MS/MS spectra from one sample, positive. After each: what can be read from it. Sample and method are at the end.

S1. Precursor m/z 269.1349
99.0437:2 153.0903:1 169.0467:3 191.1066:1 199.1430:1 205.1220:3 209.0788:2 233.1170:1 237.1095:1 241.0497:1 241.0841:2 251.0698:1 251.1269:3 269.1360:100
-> Ion C12H22NaO5+, likely [M+Na]+ of C12H22O5; structure open. Eluted at 283 s.

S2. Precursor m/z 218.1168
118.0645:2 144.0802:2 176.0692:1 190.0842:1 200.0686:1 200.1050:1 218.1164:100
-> Ion C13H16NO2+, likely [M+H]+ of C13H15NO2; structure open. Eluted at 193 s.
Peaks:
  218.1164 = precursor
  176.0692 = C10H10NO2+ (loss of C3H6)
  144.0802 = C10H10N+ (loss of C3H6O2)
  118.0645 = C8H8N+

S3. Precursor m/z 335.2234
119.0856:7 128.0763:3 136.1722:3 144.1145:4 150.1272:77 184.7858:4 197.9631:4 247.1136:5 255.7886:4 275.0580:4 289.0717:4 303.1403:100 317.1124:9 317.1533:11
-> By mass alone: 150.1272 C10H16N+, 119.0856 C9H11+. No formula scored well. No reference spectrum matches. Eluted at 161 s.

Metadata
Source given for the study: environmental samples
Instrument: LTQ Orbitrap Elite
Site: Imperial Beach
Latitude and longitude as deposited: 32.58 N, 117.13 W
Material: aerosol
Setting: coastal air
Method: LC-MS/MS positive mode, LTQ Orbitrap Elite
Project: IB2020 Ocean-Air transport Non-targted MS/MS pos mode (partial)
